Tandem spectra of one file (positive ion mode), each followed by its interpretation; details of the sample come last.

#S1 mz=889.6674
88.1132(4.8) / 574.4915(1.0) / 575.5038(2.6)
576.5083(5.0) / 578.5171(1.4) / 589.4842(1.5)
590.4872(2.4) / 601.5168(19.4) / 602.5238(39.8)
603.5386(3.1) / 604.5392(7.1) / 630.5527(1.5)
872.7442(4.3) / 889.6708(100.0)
Tentative composition C55H94KO6+. RT = 9.9 min.
Assigned peaks: m/z 889.6708 C55H94KO6+ precursor; m/z 604.5392 C39H72O4+•; m/z 602.5238 C39H70O4+•; m/z 601.5168 C39H69O4+; m/z 576.5083 C37H68O4+•; m/z 575.5038 C37H67O4+

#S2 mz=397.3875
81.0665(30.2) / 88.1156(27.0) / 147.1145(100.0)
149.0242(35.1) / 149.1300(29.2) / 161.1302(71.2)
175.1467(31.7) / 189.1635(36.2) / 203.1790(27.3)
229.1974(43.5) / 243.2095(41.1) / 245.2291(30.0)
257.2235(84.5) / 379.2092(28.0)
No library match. Formula: undetermined. RT = 10.8 min

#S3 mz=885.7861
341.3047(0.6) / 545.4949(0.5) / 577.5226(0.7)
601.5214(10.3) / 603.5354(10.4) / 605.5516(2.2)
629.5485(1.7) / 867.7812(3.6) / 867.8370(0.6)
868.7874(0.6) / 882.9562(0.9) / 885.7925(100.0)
Tentative composition C57H105O6+. RT = 10.7 min.
Assigned peaks: m/z 885.7925 C57H105O6+ precursor; m/z 867.7812 C57H103O5+ (H2O lost); m/z 629.5485 C41H73O4+; m/z 605.5516 C39H73O4+; m/z 603.5354 C39H71O4+; m/z 601.5214 C39H69O4+; m/z 545.4949 C36H65O3+; m/z 341.3047 C21H41O3+

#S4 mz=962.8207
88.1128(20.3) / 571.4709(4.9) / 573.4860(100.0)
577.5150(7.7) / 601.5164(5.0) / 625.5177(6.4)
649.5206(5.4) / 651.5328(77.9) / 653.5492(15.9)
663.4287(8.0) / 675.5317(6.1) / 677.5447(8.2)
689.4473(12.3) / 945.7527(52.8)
Tentative composition C62H108NO6+. RT = 9.8 min.
Assigned peaks: m/z 675.5317 C45H71O4+; m/z 653.5492 C43H73O4+; m/z 651.5328 C43H71O4+; m/z 649.5206 C43H69O4+; m/z 625.5177 C41H69O4+; m/z 601.5164 C39H69O4+; m/z 573.4860 C37H65O4+; m/z 571.4709 C37H63O4+

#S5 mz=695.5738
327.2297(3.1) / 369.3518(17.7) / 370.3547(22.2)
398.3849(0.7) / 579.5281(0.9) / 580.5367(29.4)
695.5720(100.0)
Tentative composition C47H76NaO2+. RT = 11.0 min.
Assigned peaks: m/z 695.5720 C47H76NaO2+ precursor; m/z 369.3518 C27H45+

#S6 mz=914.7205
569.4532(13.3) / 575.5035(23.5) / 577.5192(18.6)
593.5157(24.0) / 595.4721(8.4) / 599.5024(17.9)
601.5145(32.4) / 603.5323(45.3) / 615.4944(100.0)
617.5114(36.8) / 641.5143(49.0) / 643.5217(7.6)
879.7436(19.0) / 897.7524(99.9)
Tentative composition C59H96NO6+. RT = 9.5 min.
Assigned peaks: m/z 641.5143 C41H69O5+; m/z 617.5114 C39H69O5+; m/z 615.4944 C39H67O5+; m/z 603.5323 C39H71O4+; m/z 599.5024 C39H67O4+; m/z 595.4721 C39H63O4+; m/z 577.5192 C37H69O4+; m/z 575.5035 C37H67O4+; m/z 569.4532 C37H61O4+

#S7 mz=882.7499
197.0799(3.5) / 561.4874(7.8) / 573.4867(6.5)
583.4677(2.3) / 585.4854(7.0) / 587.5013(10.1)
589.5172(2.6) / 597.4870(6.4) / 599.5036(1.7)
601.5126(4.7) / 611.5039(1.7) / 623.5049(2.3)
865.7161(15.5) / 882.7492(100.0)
Ion formula C56H100NO6+; adduct and structure open. RT = 10.0 min.
Assigned peaks: m/z 882.7492 C56H100NO6+ precursor; m/z 623.5049 C41H67O4+; m/z 611.5039 C40H67O4+; m/z 599.5036 C39H67O4+; m/z 597.4870 C39H65O4+; m/z 589.5172 C38H69O4+; m/z 587.5013 C38H67O4+; m/z 585.4854 C38H65O4+; m/z 573.4867 C37H65O4+; m/z 561.4874 C36H65O4+; m/z 197.0799 C10H13O4+

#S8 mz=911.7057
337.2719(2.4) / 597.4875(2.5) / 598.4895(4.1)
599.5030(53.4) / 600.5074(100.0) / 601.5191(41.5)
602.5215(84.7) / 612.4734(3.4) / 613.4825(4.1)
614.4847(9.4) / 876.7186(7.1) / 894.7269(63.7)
Tentative composition C55H100KO7+. RT = 9.6 min.
Assigned peaks: m/z 602.5215 C41H71K+•; m/z 601.5191 C39H69O4+; m/z 600.5074 C39H68O4+•; m/z 599.5030 C39H67O4+

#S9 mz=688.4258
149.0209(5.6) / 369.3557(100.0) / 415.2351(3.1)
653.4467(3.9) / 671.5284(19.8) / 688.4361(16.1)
Tentative composition C34H67NNaO7S2+. RT = 10.6 min.
Assigned peaks: m/z 369.3557 C24H49S+

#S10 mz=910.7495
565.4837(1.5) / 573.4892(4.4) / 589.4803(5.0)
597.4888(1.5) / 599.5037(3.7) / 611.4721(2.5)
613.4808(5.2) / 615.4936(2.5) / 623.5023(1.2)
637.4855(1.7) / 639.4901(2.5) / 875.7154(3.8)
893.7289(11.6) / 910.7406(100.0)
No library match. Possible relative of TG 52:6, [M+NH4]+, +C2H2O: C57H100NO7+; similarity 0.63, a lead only. Formula: undetermined. Precursor loses H2O + NH3 to 875.7154. RT = 9.1 min

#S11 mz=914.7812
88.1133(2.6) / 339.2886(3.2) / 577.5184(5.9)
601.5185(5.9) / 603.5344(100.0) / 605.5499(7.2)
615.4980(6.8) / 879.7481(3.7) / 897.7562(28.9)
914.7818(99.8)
Tentative composition C57H104NO7+. RT = 10.1 min.
Assigned peaks: m/z 914.7818 C57H104NO7+ precursor; m/z 897.7562 C57H101O7+ (NH3 lost); m/z 615.4980 C39H67O5+; m/z 605.5499 C39H73O4+; m/z 603.5344 C39H71O4+; m/z 601.5185 C39H69O4+; m/z 577.5184 C37H69O4+

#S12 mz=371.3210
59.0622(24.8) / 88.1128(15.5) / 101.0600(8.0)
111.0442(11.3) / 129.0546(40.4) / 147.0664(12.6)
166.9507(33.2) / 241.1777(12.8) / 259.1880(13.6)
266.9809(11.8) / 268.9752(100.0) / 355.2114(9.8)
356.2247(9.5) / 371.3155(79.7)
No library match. Formula: undetermined. Fragments with one fitting formula: 129.0546 C6H9O3+, 111.0442 C6H7O2+, 101.0600 C5H9O2+, 88.1128 C5H14N+. RT = 12.1 min

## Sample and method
Organism or sample type: Homo sapiens
Sample: clinical group: fatty liver disease (NAFLD); method: positive mode QTOF; treatment: subcutaneous leptin; time: 1 month; material: serum
Study: Metabolomics Workbench ST000677 - GNPS - Nonalcoholic steatohepatitis (NASH) changes with S.Q. Leptin administrations
